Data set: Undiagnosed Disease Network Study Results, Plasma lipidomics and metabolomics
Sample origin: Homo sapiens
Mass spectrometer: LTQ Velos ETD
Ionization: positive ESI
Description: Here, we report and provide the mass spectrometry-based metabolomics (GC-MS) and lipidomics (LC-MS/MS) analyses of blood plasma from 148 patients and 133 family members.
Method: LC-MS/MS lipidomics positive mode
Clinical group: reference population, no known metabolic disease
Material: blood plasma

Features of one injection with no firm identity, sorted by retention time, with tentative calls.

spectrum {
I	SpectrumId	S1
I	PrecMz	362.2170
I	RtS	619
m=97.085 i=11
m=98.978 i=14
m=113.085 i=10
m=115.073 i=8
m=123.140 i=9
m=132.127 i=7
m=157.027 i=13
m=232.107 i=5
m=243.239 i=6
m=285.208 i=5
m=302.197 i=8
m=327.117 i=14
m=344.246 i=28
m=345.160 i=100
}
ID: Ion formula C17H32NO7+; adduct and structure open. A better scan would help confirm this.

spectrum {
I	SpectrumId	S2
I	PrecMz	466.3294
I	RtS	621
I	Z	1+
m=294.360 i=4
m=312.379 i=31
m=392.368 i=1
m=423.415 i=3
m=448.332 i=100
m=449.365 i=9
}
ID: Ion formula C23H49NO6P+; adduct and structure open. A better scan would help confirm this. Some main peaks are unassigned, so the spectrum may be mixed.

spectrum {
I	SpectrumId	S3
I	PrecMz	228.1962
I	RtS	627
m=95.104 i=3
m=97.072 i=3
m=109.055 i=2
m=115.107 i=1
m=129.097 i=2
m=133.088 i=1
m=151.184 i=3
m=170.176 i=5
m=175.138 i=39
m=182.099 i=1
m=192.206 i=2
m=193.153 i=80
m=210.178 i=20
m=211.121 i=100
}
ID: Ion formula probably C13H26NO2+. A better scan would help confirm this. Some main peaks are unassigned, so the spectrum may be mixed.

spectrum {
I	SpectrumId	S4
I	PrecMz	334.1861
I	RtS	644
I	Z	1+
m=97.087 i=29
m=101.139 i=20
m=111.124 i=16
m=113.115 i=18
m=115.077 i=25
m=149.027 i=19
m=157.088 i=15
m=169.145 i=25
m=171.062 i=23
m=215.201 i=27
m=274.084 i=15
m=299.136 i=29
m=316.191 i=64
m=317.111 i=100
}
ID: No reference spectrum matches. No confident formula.

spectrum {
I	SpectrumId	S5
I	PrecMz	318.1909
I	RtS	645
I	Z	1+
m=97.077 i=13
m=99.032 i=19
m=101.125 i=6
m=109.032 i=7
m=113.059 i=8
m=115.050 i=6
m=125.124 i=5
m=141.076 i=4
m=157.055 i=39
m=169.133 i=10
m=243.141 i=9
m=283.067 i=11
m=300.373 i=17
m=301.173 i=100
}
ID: Ion formula C15H28NO6+; adduct and structure open. A better scan would help confirm this. Some main peaks are unassigned, so the spectrum may be mixed.

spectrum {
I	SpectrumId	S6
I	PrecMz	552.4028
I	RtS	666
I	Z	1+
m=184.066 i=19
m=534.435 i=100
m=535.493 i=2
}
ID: Ion formula probably C28H59NO7P+. Some main peaks are unassigned, so the spectrum may be mixed.

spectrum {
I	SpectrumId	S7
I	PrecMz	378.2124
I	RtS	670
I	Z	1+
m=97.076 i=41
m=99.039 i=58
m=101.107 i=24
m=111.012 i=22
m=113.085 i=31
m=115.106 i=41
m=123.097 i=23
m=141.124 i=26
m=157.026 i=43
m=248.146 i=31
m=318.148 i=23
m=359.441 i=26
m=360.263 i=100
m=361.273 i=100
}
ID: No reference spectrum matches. No confident formula. By mass alone: 101.107 C5H13N2+, 97.076 C5H9N2+.

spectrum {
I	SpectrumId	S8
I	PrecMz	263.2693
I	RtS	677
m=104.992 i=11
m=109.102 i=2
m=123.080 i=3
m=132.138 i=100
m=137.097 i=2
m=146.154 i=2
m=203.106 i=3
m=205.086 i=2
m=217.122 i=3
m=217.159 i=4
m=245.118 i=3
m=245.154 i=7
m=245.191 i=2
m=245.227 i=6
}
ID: Ion formula probably C14H35N2O2+. Confidence 0.74.
Assigned peaks: 132.138 = C7H18NO+

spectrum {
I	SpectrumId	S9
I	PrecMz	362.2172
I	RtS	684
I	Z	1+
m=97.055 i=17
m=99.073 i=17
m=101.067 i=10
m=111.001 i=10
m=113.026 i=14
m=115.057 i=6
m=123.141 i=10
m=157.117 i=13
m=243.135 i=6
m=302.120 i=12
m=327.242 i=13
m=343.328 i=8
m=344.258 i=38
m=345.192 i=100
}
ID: Ion formula C17H32NO7+; adduct and structure open. A better scan would help confirm this.

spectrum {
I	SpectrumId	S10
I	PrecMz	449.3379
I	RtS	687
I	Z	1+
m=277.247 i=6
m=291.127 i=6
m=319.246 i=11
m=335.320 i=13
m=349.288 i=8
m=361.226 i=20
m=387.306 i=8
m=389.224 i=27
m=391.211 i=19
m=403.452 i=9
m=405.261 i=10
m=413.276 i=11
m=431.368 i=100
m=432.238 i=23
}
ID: Ion formula probably C26H45N2O4+. A better scan would help confirm this.

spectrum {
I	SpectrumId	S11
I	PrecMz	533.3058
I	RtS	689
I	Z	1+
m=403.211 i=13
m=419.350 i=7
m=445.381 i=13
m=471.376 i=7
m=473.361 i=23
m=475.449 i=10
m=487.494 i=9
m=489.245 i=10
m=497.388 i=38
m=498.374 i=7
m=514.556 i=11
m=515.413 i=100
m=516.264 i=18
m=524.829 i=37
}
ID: Ion formula probably C28H46NaO8+. A better scan would help confirm this.

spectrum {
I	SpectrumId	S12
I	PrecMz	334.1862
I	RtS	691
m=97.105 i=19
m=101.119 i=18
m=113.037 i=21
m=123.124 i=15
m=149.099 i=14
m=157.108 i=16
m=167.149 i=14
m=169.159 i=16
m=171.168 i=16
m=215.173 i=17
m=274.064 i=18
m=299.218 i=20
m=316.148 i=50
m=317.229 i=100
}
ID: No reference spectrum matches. No confident formula. By mass alone: 169.159 C11H21O+, 157.108 C6H13N4O+.

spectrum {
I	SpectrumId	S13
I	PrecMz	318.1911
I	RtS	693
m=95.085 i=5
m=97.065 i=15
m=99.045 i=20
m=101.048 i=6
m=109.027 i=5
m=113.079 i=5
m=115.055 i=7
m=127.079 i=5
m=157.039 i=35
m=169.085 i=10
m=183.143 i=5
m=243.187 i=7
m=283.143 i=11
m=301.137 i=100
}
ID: Ion formula C15H28NO6+; adduct and structure open. A better scan would help confirm this. Some main peaks are unassigned, so the spectrum may be mixed.

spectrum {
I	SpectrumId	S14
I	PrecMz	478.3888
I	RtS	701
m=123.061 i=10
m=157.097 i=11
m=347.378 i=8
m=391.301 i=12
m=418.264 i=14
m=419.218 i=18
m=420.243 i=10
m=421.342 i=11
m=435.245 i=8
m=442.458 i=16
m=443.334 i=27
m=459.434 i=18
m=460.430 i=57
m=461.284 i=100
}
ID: Ion formula probably C29H52NO4+.

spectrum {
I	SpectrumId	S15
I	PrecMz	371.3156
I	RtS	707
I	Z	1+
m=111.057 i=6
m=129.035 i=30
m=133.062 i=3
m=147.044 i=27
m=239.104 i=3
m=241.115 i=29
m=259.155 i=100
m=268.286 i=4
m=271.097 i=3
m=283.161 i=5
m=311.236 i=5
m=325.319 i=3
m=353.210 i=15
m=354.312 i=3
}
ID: Ion formula C22H43O4+; adduct and structure open. A better scan would help confirm this. Some main peaks are unassigned, so the spectrum may be mixed.

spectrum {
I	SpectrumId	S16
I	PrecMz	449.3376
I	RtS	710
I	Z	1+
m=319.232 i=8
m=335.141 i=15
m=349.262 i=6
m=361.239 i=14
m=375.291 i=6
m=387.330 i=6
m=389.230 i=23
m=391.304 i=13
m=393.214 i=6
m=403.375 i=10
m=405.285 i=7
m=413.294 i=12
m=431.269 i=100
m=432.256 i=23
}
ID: Ion formula probably C26H45N2O4+. A better scan would help confirm this.

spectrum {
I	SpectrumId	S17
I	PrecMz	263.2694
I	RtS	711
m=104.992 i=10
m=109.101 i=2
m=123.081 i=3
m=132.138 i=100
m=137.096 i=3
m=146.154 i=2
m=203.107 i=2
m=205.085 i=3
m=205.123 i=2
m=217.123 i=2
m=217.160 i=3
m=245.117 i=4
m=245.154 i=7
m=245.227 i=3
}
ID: Ion formula probably C14H35N2O2+. Confidence 0.74.
Assigned peaks: 132.138 = C7H18NO+

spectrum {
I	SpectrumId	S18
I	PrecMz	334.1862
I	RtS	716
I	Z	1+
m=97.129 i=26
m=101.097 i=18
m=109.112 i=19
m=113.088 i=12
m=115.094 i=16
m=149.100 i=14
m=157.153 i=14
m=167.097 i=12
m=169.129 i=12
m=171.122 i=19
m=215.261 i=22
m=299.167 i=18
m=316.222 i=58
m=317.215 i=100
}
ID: Ion formula probably C15H28NO7+. A better scan would help confirm this.

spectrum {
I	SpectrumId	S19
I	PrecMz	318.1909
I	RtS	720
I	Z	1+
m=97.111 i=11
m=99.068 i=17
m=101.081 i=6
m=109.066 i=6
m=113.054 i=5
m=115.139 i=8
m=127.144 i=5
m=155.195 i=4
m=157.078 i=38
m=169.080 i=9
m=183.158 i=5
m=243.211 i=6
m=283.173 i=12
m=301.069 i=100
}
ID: Ion formula C15H28NO6+; adduct and structure open. A better scan would help confirm this. Some main peaks are unassigned, so the spectrum may be mixed.

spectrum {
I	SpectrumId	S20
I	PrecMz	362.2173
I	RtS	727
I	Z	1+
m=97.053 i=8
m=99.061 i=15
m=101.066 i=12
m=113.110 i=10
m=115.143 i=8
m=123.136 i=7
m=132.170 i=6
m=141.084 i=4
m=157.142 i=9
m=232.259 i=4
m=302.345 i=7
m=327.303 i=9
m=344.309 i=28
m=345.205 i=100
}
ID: Ion formula C17H32NO7+; adduct and structure open. A better scan would help confirm this.

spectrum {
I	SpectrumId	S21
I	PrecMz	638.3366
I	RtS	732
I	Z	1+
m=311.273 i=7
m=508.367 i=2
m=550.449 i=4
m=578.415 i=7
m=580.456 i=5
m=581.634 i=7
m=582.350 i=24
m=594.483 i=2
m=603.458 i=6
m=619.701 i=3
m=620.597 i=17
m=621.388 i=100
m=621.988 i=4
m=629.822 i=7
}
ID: Ion formula probably C33H54NO7P2+. This ion alone may not settle the call. Some main peaks are unassigned, so the spectrum may be mixed.

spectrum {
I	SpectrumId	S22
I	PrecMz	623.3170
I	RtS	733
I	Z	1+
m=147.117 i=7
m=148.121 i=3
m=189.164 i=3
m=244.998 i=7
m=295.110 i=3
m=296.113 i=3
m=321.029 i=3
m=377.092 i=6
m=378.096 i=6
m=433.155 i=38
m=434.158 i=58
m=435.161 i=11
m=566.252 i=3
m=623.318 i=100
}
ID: Ion formula probably C33H51O7P2+. The selected precursor is its M+2 isotope peak.

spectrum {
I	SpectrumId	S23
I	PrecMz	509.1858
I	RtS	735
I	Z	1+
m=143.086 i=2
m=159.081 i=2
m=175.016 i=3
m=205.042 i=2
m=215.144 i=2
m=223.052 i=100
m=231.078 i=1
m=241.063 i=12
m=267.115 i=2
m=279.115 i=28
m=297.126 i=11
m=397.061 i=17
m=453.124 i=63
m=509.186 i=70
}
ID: Likely metal adduct ion. Confidence 0.66.

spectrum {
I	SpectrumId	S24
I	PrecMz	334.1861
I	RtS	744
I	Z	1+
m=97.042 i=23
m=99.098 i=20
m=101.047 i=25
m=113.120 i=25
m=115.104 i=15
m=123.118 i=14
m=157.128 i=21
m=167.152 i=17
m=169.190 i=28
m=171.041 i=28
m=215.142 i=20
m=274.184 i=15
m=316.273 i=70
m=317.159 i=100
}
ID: Ion formula C15H28NO7+; adduct and structure open. A better scan would help confirm this.

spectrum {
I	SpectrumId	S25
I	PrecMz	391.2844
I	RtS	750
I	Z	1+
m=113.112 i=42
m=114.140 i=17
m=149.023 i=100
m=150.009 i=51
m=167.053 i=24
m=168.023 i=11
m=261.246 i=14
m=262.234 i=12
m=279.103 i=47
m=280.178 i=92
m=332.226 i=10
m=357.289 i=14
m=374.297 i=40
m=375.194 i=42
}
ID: Ion formula probably C24H39O4+. Some main peaks are unassigned, so the spectrum may be mixed.

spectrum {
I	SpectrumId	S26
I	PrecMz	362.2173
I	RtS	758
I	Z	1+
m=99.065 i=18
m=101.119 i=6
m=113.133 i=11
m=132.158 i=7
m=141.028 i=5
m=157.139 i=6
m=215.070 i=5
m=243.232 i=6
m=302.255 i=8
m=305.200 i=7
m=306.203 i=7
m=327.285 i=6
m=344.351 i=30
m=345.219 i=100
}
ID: Ion formula C17H32NO7+; adduct and structure open. A better scan would help confirm this.

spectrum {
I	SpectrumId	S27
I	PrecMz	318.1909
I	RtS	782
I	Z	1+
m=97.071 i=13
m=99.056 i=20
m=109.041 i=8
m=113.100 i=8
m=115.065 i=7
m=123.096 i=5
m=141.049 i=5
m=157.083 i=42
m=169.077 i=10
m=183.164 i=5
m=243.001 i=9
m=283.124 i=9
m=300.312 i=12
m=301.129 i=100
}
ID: Ion formula C15H28NO6+; adduct and structure open. A better scan would help confirm this. Some main peaks are unassigned, so the spectrum may be mixed.

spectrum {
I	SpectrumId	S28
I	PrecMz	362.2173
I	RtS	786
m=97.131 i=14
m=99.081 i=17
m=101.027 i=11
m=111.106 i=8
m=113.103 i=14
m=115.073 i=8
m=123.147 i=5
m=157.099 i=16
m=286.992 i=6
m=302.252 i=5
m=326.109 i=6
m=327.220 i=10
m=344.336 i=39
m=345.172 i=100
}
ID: Ion formula C17H32NO7+; adduct and structure open. A better scan would help confirm this.

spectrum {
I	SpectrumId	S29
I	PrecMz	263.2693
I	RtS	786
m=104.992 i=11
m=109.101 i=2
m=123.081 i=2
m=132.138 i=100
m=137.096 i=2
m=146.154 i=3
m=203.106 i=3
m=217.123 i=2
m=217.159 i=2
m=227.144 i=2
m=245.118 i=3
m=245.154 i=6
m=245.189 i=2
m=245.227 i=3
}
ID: Ion formula probably C14H35N2O2+. Confidence 0.74.
Assigned peaks: 132.138 = C7H18NO+
